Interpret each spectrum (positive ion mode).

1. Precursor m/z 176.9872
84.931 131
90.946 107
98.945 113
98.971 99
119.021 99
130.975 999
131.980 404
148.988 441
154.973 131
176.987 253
Reads as inorganic or metal-containing ion. Estimated probability 0.65. Eluted at 134 s.

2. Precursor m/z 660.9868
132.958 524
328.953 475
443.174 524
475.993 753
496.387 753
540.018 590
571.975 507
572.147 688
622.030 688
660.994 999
Reads as inorganic or metal-containing ion. Estimated probability 0.65. Eluted at 89 s.

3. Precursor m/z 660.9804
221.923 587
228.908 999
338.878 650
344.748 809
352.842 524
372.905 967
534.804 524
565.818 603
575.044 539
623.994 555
Reads as inorganic or metal-containing ion. Estimated probability 0.65. Eluted at 92 s.

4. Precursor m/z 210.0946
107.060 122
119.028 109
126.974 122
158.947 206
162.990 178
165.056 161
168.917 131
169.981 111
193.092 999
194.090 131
No annotation. Eluted at 123 s.

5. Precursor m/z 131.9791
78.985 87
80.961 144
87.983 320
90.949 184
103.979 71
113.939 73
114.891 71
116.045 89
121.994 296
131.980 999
Reads as inorganic or metal-containing ion. Estimated probability 0.65. Eluted at 113 s.

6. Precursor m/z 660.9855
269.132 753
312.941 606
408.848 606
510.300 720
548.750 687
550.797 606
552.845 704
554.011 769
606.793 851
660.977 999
Reads as inorganic or metal-containing ion. Estimated probability 0.65. Eluted at 79 s.

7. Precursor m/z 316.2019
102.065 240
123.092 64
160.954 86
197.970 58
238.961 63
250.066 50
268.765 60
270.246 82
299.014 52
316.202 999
Unknown. Eluted at 121 s.

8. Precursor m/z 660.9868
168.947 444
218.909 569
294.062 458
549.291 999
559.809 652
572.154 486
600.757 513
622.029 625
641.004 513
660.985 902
Reads as inorganic or metal-containing ion. Estimated probability 0.65. Eluted at 107 s.

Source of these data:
MS platform: maXis
Run details: run type: blank
Project: 20200205 FecalKit LCMS Evaluation
Accession: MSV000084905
